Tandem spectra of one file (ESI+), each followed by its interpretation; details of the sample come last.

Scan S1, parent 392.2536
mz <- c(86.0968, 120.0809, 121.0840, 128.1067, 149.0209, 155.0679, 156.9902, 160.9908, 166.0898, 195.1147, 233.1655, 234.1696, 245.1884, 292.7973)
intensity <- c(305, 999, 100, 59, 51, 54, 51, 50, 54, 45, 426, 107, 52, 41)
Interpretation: Tentatively Phe-Ile-Leu, CCC(C)C(NC(=O)C(N)Cc1ccccc1)C(=O)NC(CC(C)C)C(=O)O or a related isomer (C21H33N3O4, [M+H]+). Retention time: 3.5 min.

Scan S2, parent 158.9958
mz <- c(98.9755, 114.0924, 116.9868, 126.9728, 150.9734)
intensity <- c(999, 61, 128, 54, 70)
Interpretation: Likely inorganic or metal-containing ion. Retention time: 4.3 min.

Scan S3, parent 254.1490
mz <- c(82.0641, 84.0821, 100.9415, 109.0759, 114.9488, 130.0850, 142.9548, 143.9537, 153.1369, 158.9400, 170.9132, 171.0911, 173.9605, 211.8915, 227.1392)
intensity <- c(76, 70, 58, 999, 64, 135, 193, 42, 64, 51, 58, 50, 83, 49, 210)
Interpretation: Ion C12H20N3O3+, likely [M+H]+ of C12H19N3O3; structure open. This scan alone may not settle the call. Retention time: 3.3 min.
Chance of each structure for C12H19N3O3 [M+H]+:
CC(C)C(NC(=O)C1CCCN1CC#N)C(=O)O (in silico), p=0.13
something else, p=0.87

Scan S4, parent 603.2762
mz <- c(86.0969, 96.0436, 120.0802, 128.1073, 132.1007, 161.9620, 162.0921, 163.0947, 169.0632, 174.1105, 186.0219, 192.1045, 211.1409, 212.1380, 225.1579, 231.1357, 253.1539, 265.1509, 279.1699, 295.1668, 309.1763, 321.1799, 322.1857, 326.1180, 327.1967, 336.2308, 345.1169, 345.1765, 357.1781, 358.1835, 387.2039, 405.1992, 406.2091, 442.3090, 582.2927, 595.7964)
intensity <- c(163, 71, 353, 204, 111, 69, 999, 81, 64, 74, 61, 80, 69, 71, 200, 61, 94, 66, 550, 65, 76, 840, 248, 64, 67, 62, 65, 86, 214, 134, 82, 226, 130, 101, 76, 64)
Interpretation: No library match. No formula scored well. Precursor loses C12H20O10 to 279.1699. By mass alone: 128.1073 C7H14NO+, 120.0802 C8H10N+, 86.0969 C5H12N+. Retention time: 3.3 min.

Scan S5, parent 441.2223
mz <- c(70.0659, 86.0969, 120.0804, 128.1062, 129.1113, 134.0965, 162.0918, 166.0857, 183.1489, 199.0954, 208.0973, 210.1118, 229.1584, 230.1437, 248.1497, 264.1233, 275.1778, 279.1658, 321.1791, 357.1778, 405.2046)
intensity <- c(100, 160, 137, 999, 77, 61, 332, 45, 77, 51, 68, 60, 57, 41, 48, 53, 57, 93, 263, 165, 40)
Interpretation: Best ion formula, uncertain: C21H33N2O8+. Retention time: 3.2 min.

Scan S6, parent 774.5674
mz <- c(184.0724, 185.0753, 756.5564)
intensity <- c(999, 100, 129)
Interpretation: Ion C42H81NO9P+, likely [M+H]+ of C42H80NO9P; structure open. Retention time: 7.5 min.

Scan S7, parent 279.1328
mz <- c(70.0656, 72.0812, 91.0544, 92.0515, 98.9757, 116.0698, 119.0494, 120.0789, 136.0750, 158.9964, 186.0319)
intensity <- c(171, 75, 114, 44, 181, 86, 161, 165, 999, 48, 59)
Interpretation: Tentatively tyrosyl-proline, NC(Cc1ccc(O)cc1)C(=O)N1CCCC1C(=O)O or a related isomer (C14H18N2O4, [M+H]+). Likely class: Carboxylic acids and derivatives. Retention time: 0.6 min.
Chance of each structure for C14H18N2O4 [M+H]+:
tyrosyl-proline, NC(Cc1ccc(O)cc1)C(=O)N1CCCC1C(=O)O, p=0.66
something else, p=0.34

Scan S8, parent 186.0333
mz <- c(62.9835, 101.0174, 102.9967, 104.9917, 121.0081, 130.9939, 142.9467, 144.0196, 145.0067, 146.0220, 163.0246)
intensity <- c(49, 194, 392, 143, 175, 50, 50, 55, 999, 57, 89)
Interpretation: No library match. Formula candidates: C6H8N3O2S+, score 0.13. Retention time: 16.0 min.

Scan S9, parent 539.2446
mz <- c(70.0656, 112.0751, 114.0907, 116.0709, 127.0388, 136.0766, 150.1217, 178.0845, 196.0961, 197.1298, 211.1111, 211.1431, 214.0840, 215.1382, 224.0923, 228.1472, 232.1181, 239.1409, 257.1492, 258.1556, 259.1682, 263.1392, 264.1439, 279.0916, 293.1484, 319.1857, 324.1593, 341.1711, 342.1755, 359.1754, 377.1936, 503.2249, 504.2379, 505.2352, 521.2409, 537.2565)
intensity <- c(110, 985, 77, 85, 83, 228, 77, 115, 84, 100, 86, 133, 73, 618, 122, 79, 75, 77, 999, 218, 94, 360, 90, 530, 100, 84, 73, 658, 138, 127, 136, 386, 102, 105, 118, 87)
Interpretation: Ion C22H39N2O13+, likely [M+H]+ of C22H38N2O13; structure open. Retention time: 2.3 min.

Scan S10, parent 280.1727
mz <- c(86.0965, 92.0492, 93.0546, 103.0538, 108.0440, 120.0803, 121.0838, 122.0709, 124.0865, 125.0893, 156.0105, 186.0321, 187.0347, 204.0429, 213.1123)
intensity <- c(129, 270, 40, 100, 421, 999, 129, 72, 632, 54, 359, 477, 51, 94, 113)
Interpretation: Best ion formula, uncertain: C15H23N2O3+. What was isolated is the M+1 isotope of that ion. Retention time: 2.6 min.

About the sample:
MS platform: impact
Study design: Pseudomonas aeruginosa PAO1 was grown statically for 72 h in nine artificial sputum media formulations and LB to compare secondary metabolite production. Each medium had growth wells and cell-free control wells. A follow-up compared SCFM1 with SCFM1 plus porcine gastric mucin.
Time: 72 h
Medium: Cordwell artificial sputum medium
Setting: static 24-well plate, 37 C
Run type: medium control
Study: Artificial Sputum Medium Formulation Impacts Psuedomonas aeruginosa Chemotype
